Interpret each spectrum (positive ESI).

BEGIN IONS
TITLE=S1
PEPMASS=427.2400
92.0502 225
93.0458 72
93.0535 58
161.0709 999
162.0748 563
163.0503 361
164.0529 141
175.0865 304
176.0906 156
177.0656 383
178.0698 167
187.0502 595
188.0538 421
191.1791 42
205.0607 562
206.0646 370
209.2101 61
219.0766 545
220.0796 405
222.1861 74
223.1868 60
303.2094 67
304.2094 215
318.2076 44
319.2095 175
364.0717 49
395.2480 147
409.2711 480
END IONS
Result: Small ions: 93.0458 C5H5N2+, 92.0502 C6H6N+. Observed at 63.0 min.

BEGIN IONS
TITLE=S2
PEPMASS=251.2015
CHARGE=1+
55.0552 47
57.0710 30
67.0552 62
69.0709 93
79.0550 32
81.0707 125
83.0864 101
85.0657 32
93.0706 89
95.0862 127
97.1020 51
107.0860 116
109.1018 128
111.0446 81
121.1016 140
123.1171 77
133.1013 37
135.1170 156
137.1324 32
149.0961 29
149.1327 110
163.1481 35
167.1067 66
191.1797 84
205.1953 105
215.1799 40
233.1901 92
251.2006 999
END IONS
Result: Likely formula C16H26O2 ([M+H]+, ion C16H27O2+). Observed at 63.7 min.
Peak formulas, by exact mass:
- m/z 251.2006 C16H27O2+ (precursor)
- m/z 215.1799 C16H23+
- m/z 205.1953 C15H25+
- m/z 191.1797 C14H23+
- m/z 167.1067 C10H15O2+
- m/z 163.1481 C12H19+
- m/z 149.1327 C11H17+
- m/z 149.0961 C10H13O+
- m/z 137.1324 C10H17+
- m/z 135.1170 C10H15+
- m/z 133.1013 C10H13+
- m/z 123.1171 C9H15+
- m/z 121.1016 C9H13+
- m/z 111.0446 C6H7O2+
- m/z 109.1018 C8H13+
- m/z 107.0860 C8H11+
- m/z 97.1020 C7H13+
- m/z 95.0862 C7H11+
- m/z 93.0706 C7H9+
- m/z 85.0657 C5H9O+
- m/z 83.0864 C6H11+
- m/z 81.0707 C6H9+
- m/z 79.0550 C6H7+
- m/z 69.0709 C5H9+
- m/z 67.0552 C5H7+
- m/z 57.0710 C4H9+
- m/z 55.0552 C4H7+

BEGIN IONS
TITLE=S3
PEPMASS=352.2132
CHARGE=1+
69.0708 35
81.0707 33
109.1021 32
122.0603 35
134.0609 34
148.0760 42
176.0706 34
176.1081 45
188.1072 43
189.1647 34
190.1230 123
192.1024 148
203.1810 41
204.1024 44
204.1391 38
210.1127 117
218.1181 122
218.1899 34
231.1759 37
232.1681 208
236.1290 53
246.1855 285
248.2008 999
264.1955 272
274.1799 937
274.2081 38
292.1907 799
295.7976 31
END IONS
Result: The ion is C19H30NO5+. Observed at 63.7 min.

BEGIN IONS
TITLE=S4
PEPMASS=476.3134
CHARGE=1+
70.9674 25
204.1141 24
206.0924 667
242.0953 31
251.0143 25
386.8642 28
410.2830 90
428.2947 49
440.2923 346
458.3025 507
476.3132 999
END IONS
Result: Ion formula probably C26H42N3O5+. Observed at 63.8 min.
Peak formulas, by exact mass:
- m/z 476.3132 C26H42N3O5+ (precursor)
- m/z 458.3025 C26H40N3O4+
- m/z 440.2923 C26H38N3O3+
- m/z 428.2947 C25H38N3O3+
- m/z 410.2830 C25H36N3O2+

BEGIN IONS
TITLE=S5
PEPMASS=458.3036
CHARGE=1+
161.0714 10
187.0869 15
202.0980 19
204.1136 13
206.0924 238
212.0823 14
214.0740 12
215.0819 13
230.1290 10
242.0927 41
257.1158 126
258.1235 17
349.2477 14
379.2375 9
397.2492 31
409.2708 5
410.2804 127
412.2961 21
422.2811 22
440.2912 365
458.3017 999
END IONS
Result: The ion is C26H40N3O4+. Observed at 64.0 min.

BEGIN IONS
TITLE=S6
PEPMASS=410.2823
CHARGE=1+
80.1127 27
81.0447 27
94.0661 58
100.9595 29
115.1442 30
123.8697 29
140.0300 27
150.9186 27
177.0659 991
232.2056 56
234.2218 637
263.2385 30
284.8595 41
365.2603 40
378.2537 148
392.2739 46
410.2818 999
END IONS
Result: Ion formula probably C25H36N3O2+. Observed at 64.2 min.

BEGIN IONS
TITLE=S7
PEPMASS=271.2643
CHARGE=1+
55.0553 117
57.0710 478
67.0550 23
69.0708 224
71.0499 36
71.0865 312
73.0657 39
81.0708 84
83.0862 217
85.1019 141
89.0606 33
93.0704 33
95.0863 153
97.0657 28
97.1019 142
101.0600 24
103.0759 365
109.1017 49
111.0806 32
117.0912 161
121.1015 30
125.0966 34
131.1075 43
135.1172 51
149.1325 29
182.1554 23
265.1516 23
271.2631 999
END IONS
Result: Small ions: 131.1075 C7H15O2+, 117.0912 C6H13O2+, 103.0759 C5H11O2+, 101.0600 C5H9O2+, 97.1019 C7H13+, 89.0606 C4H9O2+, 85.1019 C6H13+, 83.0862 C6H11+, 73.0657 C4H9O+, 71.0865 C5H11+, 71.0499 C4H7O+, 69.0708 C5H9+. Observed at 64.4 min.

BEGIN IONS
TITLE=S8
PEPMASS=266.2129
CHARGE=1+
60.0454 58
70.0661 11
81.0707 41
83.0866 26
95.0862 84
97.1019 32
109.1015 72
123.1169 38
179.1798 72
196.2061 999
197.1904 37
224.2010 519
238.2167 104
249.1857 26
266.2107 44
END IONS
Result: The ion is C16H28NO2+. Observed at 64.4 min.

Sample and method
Species: Streptomyces coelicolor
Instrument: Diones UltiMate 3000
Preparation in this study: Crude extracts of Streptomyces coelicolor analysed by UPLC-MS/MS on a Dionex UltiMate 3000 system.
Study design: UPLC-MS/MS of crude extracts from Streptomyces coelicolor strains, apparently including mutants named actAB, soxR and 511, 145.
Study: Streptomyces data August 2019
Keywords: Streptomyces
